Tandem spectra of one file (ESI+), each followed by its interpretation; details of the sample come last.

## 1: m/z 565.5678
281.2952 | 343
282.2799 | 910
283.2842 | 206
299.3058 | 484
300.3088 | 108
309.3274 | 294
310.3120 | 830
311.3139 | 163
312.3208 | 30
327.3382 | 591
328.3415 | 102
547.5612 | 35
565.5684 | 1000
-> [M+H]+ of C36H72N2O2; probably N-[2-(hexadecanoylamino)ethyl]octadecanamide, CCCCCCCCCCCCCCCCCC(=O)NCCNC(=O)CCCCCCCCCCCCCCC or a near isomer. Confidence 0.73. Observed at 573 s.
Fragment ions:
- 281.2952 = C18H37N2+
- 282.2799 = C18H36NO+
- 299.3058 = C18H39N2O+
- 309.3274 = C20H41N2+
- 327.3382 = C20H43N2O+
- 565.5684 = C36H73N2O2+ precursor
Structure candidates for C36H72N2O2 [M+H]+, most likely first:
- N-[2-(hexadecanoylamino)ethyl]octadecanamide, CCCCCCCCCCCCCCCCCC(=O)NCCNC(=O)CCCCCCCCCCCCCCC 0.73
- something else 0.27

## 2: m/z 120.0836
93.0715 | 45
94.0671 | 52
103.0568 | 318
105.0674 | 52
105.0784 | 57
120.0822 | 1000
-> Losses from the precursor: NH3 to 103.0568, HCN to 93.0715. Ranked ion formulas (unconfirmed): C5H14NS+ 0.62. If right, neutral C5H13NS, [M+H]+. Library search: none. Observed at 589 s.

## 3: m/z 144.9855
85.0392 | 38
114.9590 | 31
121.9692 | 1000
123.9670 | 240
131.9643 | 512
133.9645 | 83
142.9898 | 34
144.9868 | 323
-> Reads as inorganic or metal-containing ion. This scan alone may not settle the call. Confidence 0.63. Observed at 582 s.

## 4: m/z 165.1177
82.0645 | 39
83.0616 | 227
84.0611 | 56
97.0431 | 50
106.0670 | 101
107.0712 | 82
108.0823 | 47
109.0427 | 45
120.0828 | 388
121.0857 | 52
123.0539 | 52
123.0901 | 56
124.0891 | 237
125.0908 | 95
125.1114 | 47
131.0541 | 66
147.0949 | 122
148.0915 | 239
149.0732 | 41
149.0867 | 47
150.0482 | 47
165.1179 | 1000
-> Possibly a dimer of the ion at 83.0616. Losses from the precursor: NH3 to 148.0915. No confident formula. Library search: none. Observed at 600 s.

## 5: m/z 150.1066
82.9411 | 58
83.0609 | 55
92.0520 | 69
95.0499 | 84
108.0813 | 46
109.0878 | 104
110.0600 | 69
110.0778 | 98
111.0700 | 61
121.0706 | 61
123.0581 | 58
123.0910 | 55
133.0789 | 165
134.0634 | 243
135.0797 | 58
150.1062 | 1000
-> Losses from the precursor: NH3 to 133.0789. By mass alone: 95.0499 C6H7O+. No confident formula. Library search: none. Observed at 597 s.

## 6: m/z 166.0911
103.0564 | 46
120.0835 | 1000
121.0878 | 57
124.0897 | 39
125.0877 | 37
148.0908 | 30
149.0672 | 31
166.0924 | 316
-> Ion C6H16NO2S+, likely [M+H]+ of C6H15NO2S; structure open. Confidence 0.75. Observed at 591 s.
Fragment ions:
- 103.0564 = C5H11S+

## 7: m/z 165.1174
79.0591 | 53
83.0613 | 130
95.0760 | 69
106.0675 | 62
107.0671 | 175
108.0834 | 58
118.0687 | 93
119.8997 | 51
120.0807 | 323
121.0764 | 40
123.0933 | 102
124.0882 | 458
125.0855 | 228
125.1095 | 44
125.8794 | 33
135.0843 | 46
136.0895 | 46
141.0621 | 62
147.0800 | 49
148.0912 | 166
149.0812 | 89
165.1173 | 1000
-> Losses from the precursor: NH3 to 148.0912. No confident formula. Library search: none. Observed at 597 s.

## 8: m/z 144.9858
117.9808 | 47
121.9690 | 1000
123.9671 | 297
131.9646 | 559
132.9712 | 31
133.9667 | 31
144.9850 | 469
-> Reads as inorganic or metal-containing ion. This scan alone may not settle the call. Confidence 0.66. Observed at 583 s.

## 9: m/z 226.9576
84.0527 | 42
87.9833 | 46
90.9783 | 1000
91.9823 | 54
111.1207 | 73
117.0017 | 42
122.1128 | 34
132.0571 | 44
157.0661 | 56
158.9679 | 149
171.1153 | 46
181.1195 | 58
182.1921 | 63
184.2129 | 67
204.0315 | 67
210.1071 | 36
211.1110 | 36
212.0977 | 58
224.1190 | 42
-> Reads as inorganic or metal-containing ion. This scan alone may not settle the call. Confidence 0.58. Observed at 599 s.

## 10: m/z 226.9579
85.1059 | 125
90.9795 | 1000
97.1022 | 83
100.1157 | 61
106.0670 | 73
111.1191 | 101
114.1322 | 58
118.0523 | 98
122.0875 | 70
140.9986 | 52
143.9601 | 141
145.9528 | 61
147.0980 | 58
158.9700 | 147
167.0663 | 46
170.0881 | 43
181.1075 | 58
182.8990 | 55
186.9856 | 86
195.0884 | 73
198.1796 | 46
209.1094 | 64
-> Reads as inorganic or metal-containing ion. This scan alone may not settle the call. Confidence 0.78. Observed at 596 s.

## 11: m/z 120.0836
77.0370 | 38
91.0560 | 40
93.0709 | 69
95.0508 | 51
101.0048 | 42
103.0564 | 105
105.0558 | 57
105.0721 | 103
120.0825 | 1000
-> Best ion formula, uncertain: C5H14NS+. Observed at 588 s.

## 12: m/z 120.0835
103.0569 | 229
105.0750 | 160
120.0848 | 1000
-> Best ion formula, uncertain: C5H14NS+. Confidence 0.60. Observed at 592 s.
Fragment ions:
- 103.0569 = C5H11S+

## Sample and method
Species named by the depositors: Homo sapiens
Mass spectrometer: maXis
Study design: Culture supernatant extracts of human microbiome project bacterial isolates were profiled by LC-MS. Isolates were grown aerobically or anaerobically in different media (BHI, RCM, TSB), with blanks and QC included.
Setting: anaerobic
Method: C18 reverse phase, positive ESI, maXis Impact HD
Medium: tryptic soy broth
Extract: SPE, 100% methanol elution
Material: culture supernatant
Strain: Bacteroides eggerthii 1 2 48FAA
Data set: HMP cultures full set
MassIVE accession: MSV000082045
